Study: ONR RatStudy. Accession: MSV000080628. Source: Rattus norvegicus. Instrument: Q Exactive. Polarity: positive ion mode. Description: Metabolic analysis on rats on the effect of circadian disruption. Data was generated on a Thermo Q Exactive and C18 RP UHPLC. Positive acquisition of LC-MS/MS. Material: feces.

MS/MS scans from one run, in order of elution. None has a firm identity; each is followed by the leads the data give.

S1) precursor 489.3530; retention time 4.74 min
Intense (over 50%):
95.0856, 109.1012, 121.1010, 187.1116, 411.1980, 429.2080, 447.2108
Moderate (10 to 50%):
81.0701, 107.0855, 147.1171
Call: Low-mass fragments fit 147.1171 C11H15+, 109.1012 C8H13+, 107.0855 C8H11+, 95.0856 C7H11+, 81.0701 C6H9+. No formula scored well. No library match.

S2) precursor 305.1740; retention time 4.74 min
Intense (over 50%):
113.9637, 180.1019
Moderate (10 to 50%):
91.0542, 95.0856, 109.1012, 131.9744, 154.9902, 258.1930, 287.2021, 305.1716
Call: Ion formula probably C18H25O4+. This ion alone may not settle the call. Some main peaks are unassigned, so the spectrum may be mixed.

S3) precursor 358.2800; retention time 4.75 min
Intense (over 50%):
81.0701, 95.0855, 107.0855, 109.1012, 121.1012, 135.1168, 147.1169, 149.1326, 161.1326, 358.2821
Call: Low-mass fragments fit 149.1326 C11H17+, 147.1169 C11H15+, 135.1168 C10H15+, 109.1012 C8H13+, 107.0855 C8H11+, 95.0855 C7H11+, 81.0701 C6H9+. No formula scored well. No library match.

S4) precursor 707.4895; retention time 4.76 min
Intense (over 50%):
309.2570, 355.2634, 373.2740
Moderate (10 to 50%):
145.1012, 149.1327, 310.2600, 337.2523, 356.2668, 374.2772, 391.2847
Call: Low-mass fragments fit 149.1327 C11H17+, 145.1012 C11H13+. No formula scored well. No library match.

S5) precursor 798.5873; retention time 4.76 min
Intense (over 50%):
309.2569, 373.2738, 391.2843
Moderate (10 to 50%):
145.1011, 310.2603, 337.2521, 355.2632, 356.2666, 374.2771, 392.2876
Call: [2M+NH4]+ of C24H38O4; probably 12-Ketolithocholic acid, CC(CCC(=O)O)C1CCC2C3CCC4CC(O)CCC4(C)C3CC(=O)C12C or a near isomer. Likely class: Steroids and steroid derivatives. This ion alone may not settle the call.
Assigned peaks: 145.1011 = C11H13+; 309.2569 = C23H33+; 337.2521 = C24H33O+; 355.2632 = C24H35O2+; 373.2738 = C24H37O3+; 391.2843 = C24H39O4+

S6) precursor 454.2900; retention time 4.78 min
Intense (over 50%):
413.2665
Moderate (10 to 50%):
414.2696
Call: Formula candidates: C23H40N3O6+, score 0.12. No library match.

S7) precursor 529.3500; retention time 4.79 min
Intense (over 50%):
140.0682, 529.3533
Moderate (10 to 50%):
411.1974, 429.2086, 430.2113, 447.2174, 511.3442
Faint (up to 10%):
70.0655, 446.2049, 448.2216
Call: Ion formula C30H50NaO6+; adduct and structure open. This scan alone may not settle the call. Some main peaks are unassigned, so the spectrum may be mixed.

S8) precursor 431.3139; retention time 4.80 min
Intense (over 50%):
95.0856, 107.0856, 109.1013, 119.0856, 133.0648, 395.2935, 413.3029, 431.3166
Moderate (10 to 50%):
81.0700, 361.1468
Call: Ion formula C27H43O4+; adduct and structure open. This scan alone may not settle the call.
Assigned peaks: 81.0700 = C6H9+; 95.0856 = C7H11+; 107.0856 = C8H11+; 109.1013 = C8H13+; 119.0856 = C9H11+; 133.0648 = C9H9O+; 395.2935 = C27H39O2+ loss of 2 H2O; 413.3029 = C27H41O3+ loss of H2O; 431.3166 = precursor

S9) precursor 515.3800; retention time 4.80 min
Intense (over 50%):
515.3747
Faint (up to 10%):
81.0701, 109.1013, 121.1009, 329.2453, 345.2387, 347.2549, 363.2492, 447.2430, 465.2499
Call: Low-mass fragments fit 109.1013 C8H13+, 81.0701 C6H9+. No formula scored well. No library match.

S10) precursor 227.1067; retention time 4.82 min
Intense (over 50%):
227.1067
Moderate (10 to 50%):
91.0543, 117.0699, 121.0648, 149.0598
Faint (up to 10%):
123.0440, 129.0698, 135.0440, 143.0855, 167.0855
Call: [M+H]+ of C15H14O2; best candidate, uncertain: Pinosylvin methyl ether, COc1cc(O)cc(C=Cc2ccccc2)c1. Likely class: Stilbenes.
Assigned peaks: 91.0543 = C7H7+; 117.0699 = C9H9+; 121.0648 = C8H9O+; 123.0440 = C7H7O2+; 129.0698 = C10H9+ loss of C5H6O2; 135.0440 = C8H7O2+ loss of C7H8; 143.0855 = C11H11+ loss of C4H4O2; 149.0598 = C9H9O2+ loss of C6H6; 167.0855 = C13H11+ loss of C2H4O2; 227.1067 = precursor
Ranked candidates for C15H14O2 [M+H]+: Pinosylvin methyl ether, COc1cc(O)cc(C=Cc2ccccc2)c1, p=0.65; C=C1C(OC)=CC(=O)C1C=Cc1ccccc1, p=0.04; 5-methoxy-2-[(E)-2-phenylethenyl]phenol, COc1ccc(C=Cc2ccccc2)c(O)c1, p=0.03; other, p=0.28

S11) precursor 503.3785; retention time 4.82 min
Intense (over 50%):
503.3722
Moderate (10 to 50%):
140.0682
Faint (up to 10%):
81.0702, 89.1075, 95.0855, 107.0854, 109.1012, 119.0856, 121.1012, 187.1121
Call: Low-mass fragments fit 119.0856 C9H11+, 109.1012 C8H13+, 107.0854 C8H11+, 95.0855 C7H11+, 89.1075 C4H13N2+, 81.0702 C6H9+. No formula scored well. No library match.

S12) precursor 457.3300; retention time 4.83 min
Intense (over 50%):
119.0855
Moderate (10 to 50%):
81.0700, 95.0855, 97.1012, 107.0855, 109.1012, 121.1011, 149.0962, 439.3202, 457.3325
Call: Ion formula probably C29H45O4+. This scan alone may not settle the call.
Assigned peaks: 81.0700 = C6H9+; 95.0855 = C7H11+; 97.1012 = C7H13+; 107.0855 = C8H11+; 109.1012 = C8H13+; 119.0855 = C9H11+; 149.0962 = C10H13O+; 439.3202 = C29H43O3+ loss of H2O; 457.3325 = precursor

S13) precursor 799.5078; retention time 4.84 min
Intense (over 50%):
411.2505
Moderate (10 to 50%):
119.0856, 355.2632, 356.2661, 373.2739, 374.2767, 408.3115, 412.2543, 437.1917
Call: Ion formula probably C48H72NaO8+.
Assigned peaks: 119.0856 = C9H11+

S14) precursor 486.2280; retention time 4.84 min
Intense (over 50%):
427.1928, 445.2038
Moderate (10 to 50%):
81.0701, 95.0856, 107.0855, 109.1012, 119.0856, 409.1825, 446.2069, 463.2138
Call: Low-mass fragments fit 119.0856 C9H11+, 109.1012 C8H13+, 107.0855 C8H11+, 95.0856 C7H11+, 81.0701 C6H9+. No formula scored well. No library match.

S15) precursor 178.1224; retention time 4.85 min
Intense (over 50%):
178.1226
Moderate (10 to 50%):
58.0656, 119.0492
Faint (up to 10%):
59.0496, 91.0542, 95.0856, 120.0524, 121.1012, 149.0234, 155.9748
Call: [M]+ of C11H16NO; best candidate, uncertain: trimethyl(phenacyl)azanium, C[N+](C)(C)CC(=O)c1ccccc1.
Assigned peaks: 58.0656 = C3H8N+; 59.0496 = C3H7O+; 91.0542 = C7H7+ loss of C4H9NO; 95.0856 = C7H11+ loss of C4H5NO; 119.0492 = C8H7O+ loss of C3H9N; 178.1226 = precursor
Ranked candidates for C11H16NO [M]+: trimethyl(phenacyl)azanium, C[N+](C)(C)CC(=O)c1ccccc1, p=0.60; other, p=0.40
